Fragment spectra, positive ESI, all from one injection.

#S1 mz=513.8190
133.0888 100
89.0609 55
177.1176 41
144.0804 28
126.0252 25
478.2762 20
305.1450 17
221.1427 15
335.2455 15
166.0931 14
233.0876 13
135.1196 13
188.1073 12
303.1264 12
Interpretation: Low-mass fragments fit 89.0609 C4H9O2+. No confident formula. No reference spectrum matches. Eluted at 3.9 min.

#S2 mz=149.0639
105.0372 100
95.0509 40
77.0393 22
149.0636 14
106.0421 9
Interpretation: Candidate ion formulas, none certain: C6H13O2S+ (77% of fragment height). The first would be C6H12O2S as [M+H]+. If C6H13O2S+: main product ions: 105.0372 C4H9OS+, 95.0509 C6H7O+, 77.0393 C6H5+. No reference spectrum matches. Eluted at 4.0 min.

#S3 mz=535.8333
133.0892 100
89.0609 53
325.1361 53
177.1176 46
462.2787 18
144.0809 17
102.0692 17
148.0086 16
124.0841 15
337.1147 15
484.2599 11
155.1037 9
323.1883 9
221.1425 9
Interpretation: Low-mass fragments fit 89.0609 C4H9O2+. No confident formula. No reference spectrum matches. Eluted at 4.0 min.

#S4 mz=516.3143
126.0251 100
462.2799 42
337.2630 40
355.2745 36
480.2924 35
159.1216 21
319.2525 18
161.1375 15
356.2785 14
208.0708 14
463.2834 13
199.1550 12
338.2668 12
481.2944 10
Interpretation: Best ion formula, uncertain: C26H47NO7P+. A better scan would help confirm this. Eluted at 4.3 min.
Fragment ions: m/z 480.2924 C26H43NO5P+ (2 H2O lost) | m/z 462.2799 C26H41NO4P+ (3 H2O lost)
Structure candidates for C26H46NO7P [M+H]+, most likely first: N-(2-phosphonoethyl)cholamide, CC(CCC(=O)NCCP(=O)(O)O)C1CCC2C3C(O)CC4CC(O)CCC4(C)C3CC(O)C12C, p=19% | CCP(=O)(O)ONC(=O)CCC(C)C1CCC2C3C(O)CC4CC(O)CCC4(C)C3CC(O)C12C, p=7% | none of these, p=74%

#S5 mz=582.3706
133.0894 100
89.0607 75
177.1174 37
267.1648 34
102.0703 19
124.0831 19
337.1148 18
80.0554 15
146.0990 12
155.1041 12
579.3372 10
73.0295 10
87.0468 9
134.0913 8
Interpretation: Low-mass fragments fit 89.0607 C4H9O2+, 73.0295 C3H5O2+. No confident formula. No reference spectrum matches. Eluted at 4.1 min.

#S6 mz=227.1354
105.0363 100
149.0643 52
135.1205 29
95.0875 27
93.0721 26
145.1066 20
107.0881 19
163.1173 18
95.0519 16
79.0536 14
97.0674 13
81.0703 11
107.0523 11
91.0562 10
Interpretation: Low-mass fragments fit 95.0875 C7H11+, 93.0721 C7H9+. No confident formula. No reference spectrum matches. Eluted at 4.2 min.

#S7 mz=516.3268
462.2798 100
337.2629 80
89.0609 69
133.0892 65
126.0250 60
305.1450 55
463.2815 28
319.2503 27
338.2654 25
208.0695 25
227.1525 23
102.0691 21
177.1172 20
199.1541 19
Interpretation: Low-mass fragments fit 89.0609 C4H9O2+. No confident formula. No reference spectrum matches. Eluted at 4.0 min.

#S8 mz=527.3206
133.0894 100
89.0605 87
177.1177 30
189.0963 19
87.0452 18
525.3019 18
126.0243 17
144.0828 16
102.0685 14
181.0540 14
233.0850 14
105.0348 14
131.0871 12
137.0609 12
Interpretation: Low-mass fragments fit 89.0605 C4H9O2+, 87.0452 C4H7O2+. No confident formula. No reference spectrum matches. Eluted at 4.0 min.

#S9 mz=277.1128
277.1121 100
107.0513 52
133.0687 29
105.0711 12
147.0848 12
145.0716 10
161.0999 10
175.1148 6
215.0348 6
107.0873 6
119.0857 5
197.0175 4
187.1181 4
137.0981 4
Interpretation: Precursor loses C5H8O4 to 145.0716. Low-mass fragments fit 107.0873 C8H11+. No confident formula. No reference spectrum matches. Eluted at 3.9 min.

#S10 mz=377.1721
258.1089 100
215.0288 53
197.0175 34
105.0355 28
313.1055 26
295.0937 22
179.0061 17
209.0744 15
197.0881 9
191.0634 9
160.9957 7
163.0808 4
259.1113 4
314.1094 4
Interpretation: Best ion formula, uncertain: C19H30KO5+. Another ion of the same compound would help confirm this. Some main peaks are unassigned, so the spectrum may be mixed. Eluted at 4.6 min.

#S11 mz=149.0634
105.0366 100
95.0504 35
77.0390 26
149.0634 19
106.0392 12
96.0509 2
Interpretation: Candidate ion formulas, none certain: C6H13O2S+ (81% of fragment height). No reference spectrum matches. Eluted at 4.6 min.

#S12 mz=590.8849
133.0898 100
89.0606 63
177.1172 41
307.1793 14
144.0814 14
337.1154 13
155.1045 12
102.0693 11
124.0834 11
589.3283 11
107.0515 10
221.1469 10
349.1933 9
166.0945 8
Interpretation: Low-mass fragments fit 89.0606 C4H9O2+. No confident formula. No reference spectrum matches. Eluted at 4.1 min.

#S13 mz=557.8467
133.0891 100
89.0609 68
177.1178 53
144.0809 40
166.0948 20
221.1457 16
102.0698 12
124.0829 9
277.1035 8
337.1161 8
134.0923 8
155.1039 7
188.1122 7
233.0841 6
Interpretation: Low-mass fragments fit 89.0609 C4H9O2+. No confident formula. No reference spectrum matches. Eluted at 4.0 min.

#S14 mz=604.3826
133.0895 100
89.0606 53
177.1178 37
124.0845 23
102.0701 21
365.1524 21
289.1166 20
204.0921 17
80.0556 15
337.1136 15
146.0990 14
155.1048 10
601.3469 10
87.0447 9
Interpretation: Low-mass fragments fit 89.0606 C4H9O2+, 87.0447 C4H7O2+. No confident formula. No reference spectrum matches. Eluted at 4.1 min.

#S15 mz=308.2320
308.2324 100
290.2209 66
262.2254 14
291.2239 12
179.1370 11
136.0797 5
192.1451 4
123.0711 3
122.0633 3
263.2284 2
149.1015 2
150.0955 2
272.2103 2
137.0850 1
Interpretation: Precursor loses H2O to 290.2209, CH2O2 to 262.2254. Candidate ion formulas, none certain: C17H30N3O2+ (32% of fragment height). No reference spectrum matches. Eluted at 4.2 min.

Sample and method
Species: Homo sapiens
MS platform: maXis
Preparation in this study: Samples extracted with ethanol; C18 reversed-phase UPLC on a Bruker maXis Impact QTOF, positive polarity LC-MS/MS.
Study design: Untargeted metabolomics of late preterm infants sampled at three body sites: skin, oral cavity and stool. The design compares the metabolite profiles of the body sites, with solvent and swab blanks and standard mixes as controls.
Clinical group: healthy late preterm infant
Material: feces
Method: C18 RP-UPLC maXis Impact positive mode
